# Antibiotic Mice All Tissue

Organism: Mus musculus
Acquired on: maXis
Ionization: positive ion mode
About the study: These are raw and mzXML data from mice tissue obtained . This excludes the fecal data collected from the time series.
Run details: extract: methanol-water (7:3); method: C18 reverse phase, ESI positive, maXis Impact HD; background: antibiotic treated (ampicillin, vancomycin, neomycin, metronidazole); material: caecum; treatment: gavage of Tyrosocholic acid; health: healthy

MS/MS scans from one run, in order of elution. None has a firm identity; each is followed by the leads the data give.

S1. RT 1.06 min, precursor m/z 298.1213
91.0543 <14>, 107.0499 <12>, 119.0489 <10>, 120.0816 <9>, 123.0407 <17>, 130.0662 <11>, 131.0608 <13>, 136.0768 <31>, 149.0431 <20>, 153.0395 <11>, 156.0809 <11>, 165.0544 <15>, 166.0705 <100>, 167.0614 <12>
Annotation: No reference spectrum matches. No formula scored well. Small ions: 156.0809 C11H10N+, 91.0543 C7H7+.

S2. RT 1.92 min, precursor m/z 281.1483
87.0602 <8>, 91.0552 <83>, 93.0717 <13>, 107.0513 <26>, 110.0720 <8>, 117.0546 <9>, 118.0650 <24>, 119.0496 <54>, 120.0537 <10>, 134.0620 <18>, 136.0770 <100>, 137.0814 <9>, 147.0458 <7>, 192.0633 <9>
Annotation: C14H21N2O4+; most likely C14H20N2O4 as [M+H]+. No structure assigned.

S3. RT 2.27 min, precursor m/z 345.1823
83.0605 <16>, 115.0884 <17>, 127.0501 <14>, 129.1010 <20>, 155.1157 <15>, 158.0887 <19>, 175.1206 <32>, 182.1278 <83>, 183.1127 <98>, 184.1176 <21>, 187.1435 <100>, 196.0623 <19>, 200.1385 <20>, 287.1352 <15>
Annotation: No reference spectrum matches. No formula scored well. Small ions: 83.0605 C4H7N2+.

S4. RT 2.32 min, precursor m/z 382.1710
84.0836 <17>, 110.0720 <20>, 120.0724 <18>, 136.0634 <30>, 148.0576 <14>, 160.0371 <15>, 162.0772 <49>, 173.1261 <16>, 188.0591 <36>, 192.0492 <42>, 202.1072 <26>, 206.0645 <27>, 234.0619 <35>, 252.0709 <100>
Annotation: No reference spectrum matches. No formula scored well. Precursor loses C6H12O6 to 202.1072.

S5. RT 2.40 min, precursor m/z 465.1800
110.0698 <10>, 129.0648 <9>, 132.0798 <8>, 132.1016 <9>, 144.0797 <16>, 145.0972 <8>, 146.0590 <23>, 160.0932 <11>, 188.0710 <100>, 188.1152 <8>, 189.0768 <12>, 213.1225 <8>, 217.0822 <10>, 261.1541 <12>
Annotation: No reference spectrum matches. No formula scored well. Small ions: 144.0797 C10H10N+, 132.0798 C9H10N+, 129.0648 C5H9N2O2+.

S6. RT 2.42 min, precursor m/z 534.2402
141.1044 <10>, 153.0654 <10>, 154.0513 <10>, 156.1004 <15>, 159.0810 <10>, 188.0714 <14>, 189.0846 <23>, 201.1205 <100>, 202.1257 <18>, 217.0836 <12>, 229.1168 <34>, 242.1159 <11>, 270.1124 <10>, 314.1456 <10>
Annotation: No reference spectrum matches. No formula scored well.

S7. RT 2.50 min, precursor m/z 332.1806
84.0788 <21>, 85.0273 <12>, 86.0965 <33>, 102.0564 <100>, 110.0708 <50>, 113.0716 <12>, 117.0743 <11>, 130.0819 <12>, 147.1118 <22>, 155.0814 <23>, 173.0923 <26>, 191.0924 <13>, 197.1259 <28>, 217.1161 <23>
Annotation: Ion formula probably C14H26N3O6+.

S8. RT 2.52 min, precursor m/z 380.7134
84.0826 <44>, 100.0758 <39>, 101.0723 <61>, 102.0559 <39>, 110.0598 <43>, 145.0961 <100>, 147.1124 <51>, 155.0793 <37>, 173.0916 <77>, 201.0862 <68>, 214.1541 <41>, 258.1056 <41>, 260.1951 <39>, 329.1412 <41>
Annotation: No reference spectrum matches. No formula scored well. Small ions: 147.1124 C6H15N2O2+, 145.0961 C6H13N2O2+, 100.0758 C5H10NO+.

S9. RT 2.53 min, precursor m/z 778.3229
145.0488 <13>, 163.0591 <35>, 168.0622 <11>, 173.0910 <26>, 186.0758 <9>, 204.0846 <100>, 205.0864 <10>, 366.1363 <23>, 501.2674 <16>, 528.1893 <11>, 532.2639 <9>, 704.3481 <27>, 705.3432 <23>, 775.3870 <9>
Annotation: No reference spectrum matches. No formula scored well. Small ions: 173.0910 C7H13N2O3+.

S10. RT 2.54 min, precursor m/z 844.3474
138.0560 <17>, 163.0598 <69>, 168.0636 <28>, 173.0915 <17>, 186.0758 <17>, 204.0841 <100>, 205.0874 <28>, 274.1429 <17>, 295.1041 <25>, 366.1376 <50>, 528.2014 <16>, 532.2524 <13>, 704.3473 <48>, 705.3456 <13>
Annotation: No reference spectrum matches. No formula scored well. Small ions: 173.0915 C7H13N2O3+.

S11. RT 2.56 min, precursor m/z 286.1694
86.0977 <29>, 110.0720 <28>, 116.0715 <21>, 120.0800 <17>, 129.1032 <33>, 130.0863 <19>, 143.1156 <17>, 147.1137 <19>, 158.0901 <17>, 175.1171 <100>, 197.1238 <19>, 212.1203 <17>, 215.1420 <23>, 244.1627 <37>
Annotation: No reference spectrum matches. No formula scored well.

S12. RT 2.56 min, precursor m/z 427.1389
97.0284 <10> (C5H5O2+), 110.0707 <12> (C5H8N3+), 129.1106 <11>, 134.0236 <11> (C7H4NO2+), 136.0629 <100> (C7H8N2O+•), 137.0647 <10>, 144.0658 <64> (C6H10NO3+), 148.0428 <18> (C5H10NO2S+), 177.0574 <14> (C7H13O3S+), 178.0902 <13> (C7H16NO2S+), 195.1104 <10>, 199.0755 <10>, 210.1584 <15>, 223.1075 <26> (C11H15N2O3+)
Annotation: C16H23N6O6S+; most likely C16H22N6O6S as [M+H]+. No structure assigned. Class: 5'-deoxyribonucleosides. This scan alone may not settle the call. Confidence 0.86.
Possible structures for C16H22N6O6S [M+H]+ (probability): CC(=O)NC(CCSCC1OC(n2cnc3c(N)ncnc32)C(O)C1O)C(=O)O (in silico) (0.17) | other (0.83)

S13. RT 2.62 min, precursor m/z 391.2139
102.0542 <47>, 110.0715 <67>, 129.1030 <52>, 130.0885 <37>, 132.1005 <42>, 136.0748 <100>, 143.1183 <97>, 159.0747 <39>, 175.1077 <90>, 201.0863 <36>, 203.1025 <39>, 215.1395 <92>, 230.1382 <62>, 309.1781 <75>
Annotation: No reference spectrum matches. No formula scored well. Small ions: 143.1183 C7H15N2O+, 102.0542 C4H8NO2+.

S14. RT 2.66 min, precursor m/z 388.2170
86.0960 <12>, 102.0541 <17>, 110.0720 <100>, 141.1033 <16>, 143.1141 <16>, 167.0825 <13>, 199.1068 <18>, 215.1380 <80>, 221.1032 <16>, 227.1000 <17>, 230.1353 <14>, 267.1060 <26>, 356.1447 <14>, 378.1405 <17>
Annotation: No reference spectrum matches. No formula scored well. Small ions: 102.0541 C4H8NO2+, 86.0960 C5H12N+.

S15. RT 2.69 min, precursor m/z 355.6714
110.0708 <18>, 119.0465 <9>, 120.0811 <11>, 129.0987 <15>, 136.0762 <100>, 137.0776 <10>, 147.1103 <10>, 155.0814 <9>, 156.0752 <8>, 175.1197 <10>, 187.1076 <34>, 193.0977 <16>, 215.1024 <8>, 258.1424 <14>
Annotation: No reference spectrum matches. No formula scored well. Small ions: 136.0762 C8H10NO+, 110.0708 C5H8N3+.

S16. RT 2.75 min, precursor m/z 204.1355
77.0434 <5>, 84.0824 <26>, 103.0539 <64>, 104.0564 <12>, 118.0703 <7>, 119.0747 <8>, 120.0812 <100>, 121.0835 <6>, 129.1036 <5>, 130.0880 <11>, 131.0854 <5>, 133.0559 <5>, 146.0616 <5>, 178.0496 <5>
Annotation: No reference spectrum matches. No formula scored well.

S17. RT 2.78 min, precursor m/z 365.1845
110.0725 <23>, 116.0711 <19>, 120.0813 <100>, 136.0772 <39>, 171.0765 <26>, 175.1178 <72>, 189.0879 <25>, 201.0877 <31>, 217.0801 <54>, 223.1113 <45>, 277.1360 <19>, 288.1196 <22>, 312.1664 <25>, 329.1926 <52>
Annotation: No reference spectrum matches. No formula scored well. Small ions: 116.0711 C5H10NO2+.

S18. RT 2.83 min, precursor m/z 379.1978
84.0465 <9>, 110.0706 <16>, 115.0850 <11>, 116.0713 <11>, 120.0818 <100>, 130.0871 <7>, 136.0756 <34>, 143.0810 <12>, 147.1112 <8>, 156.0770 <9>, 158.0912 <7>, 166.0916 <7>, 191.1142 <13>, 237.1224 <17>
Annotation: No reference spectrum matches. No formula scored well. Small ions: 158.0912 C6H12N3O2+, 143.0810 C6H11N2O2+, 136.0756 C8H10NO+, 116.0713 C5H10NO2+, 110.0706 C5H8N3+.

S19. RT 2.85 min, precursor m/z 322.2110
145.0301 <8>, 150.1163 <9>, 151.1226 <100> (C9H15N2+ (loss of C8H13NO3)), 152.1258 <7>, 177.1376 <6> (C11H17N2+ (loss of C6H11NO3)), 219.1831 <7>, 234.1960 <6> (C14H24N3+ (loss of C3H4O3)), 235.1791 <41> (C14H23N2O+ (loss of C3H5NO2)), 236.1868 <6>, 276.2090 <9>, 278.2217 <28> (C16H28N3O+ (loss of CO2)), 279.2208 <5>, 280.2036 <16>, 322.2116 <23> (precursor)
Annotation: Ion formula probably C17H28N3O3+. This scan alone may not settle the call. Confidence 0.72.

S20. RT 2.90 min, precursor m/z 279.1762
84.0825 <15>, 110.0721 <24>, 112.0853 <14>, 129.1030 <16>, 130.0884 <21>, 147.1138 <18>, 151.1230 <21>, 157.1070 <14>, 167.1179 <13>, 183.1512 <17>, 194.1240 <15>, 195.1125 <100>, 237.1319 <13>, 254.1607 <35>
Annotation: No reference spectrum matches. No formula scored well.

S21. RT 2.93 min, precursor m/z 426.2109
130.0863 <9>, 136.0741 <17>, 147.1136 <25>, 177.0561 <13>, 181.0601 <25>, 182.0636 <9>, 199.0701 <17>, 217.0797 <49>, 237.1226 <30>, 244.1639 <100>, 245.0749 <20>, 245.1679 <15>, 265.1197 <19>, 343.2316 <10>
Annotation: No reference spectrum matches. No formula scored well. Small ions: 130.0863 C6H12NO2+.

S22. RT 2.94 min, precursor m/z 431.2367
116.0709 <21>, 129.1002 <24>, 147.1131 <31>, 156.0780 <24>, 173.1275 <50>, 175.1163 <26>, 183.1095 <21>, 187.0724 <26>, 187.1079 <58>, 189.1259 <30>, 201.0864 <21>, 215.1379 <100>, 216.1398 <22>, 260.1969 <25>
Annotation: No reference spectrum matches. No formula scored well. Small ions: 116.0709 C5H10NO2+.

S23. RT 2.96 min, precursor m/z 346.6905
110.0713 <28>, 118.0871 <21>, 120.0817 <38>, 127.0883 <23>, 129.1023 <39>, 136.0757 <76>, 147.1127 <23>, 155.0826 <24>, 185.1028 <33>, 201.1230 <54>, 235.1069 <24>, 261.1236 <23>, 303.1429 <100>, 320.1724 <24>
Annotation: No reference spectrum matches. No formula scored well. Small ions: 136.0757 C8H10NO+, 129.1023 C6H13N2O+.

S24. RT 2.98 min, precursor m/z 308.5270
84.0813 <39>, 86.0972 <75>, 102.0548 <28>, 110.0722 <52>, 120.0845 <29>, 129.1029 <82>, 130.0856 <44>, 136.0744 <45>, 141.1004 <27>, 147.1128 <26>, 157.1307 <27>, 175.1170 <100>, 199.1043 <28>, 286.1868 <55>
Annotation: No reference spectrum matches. No formula scored well. Small ions: 102.0548 C4H8NO2+, 86.0972 C5H12N+, 84.0813 C5H10N+.

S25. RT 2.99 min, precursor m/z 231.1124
103.0544 <10> (C8H7+ (loss of C5H8N2O2)), 117.0560 <11>, 118.0665 <17>, 130.0647 <29> (C9H8N+ (loss of C4H7NO2)), 131.0672 <12>, 142.0614 <12>, 143.0720 <100> (C10H9N+•), 144.0767 <13>, 146.0616 <8>, 154.0647 <14> (C11H8N+ (loss of C2H7NO2)), 156.0800 <22> (C11H10N+ (loss of C2H5NO2)), 158.0966 <31> (C11H12N+ (loss of C2H3NO2)), 168.0782 <20>, 169.0710 <8>
Annotation: [M+H]+ of C13H14N2O2; a weak lead is Tetrahydroharman-3-carboxylic acid, CC1NC(C(=O)O)Cc2c1[nH]c1ccccc21 or something close to it. This scan alone may not settle the call. Confidence 0.63.
Possible structures for C13H14N2O2 [M+H]+ (probability): Tetrahydroharman-3-carboxylic acid, CC1NC(C(=O)O)Cc2c1[nH]c1ccccc21 (0.44) | CC1c2c([nH]c3ccccc23)CNC1C(=O)O (0.05) | CC1NCC(C(=O)O)c2c1[nH]c1ccccc21 (0.04) | other (0.47)

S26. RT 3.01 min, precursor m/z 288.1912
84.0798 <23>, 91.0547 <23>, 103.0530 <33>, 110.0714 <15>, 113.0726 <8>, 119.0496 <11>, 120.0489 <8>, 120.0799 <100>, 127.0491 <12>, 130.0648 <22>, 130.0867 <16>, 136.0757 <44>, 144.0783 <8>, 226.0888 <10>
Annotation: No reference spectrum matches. No formula scored well. Small ions: 130.0867 C6H12NO2+, 127.0491 C5H7N2O2+, 84.0798 C5H10N+.

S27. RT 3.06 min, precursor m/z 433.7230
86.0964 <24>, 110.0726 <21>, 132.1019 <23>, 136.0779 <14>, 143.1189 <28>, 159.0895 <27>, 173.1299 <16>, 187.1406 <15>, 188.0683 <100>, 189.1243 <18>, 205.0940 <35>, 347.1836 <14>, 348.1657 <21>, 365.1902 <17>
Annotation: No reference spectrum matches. No formula scored well. Small ions: 132.1019 C6H14NO2+, 86.0964 C5H12N+.

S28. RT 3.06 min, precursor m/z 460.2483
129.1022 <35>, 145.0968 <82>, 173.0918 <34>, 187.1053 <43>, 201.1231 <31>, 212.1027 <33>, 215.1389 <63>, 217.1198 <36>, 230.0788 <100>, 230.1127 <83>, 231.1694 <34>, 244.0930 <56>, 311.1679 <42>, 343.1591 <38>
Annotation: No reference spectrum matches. No formula scored well. Small ions: 145.0968 C6H13N2O2+, 129.1022 C6H13N2O+.

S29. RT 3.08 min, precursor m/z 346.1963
84.0808 <18> (C5H10N+), 86.0975 <38>, 110.0712 <42> (C5H8N3+), 116.0697 <15> (C5H10NO2+), 120.0824 <22>, 129.1026 <30> (C6H13N2O+), 141.0665 <21> (C6H9N2O2+), 147.1126 <17> (C6H15N2O2+ (loss of C9H13NO4)), 158.0951 <15> (C11H12N+ (loss of C4H16N2O6)), 175.1182 <45>, 183.1125 <19> (C9H15N2O2+ (loss of C6H13NO4)), 185.0866 <17>, 201.1222 <100> (C9H17N2O3+ (loss of C6H11NO3)), 225.1018 <18>
Annotation: Ion formula probably C15H28N3O6+. Confidence 0.58.
Possible structures for C15H27N3O6 [M+H]+ (probability): Leu-Asp-Val, CC(C)CC(N)C(=O)NC(CC(=O)O)C(=O)NC(C(=O)O)C(C)C (0.21) | Asp-Leu-Val, CC(C)CC(NC(=O)C(N)CC(=O)O)C(=O)NC(C(=O)O)C(C)C (0.07) | Asp-Ile-Val, CCC(C)C(NC(=O)C(N)CC(=O)O)C(=O)NC(C(=O)O)C(C)C (0.05) | Val-Asp-Ile, CCC(C)C(NC(=O)C(CC(=O)O)NC(=O)C(N)C(C)C)C(=O)O (0.04) | Ile-Asp-Val, CCC(C)C(N)C(=O)NC(CC(=O)O)C(=O)NC(C(=O)O)C(C)C (0.03) | other (0.60)
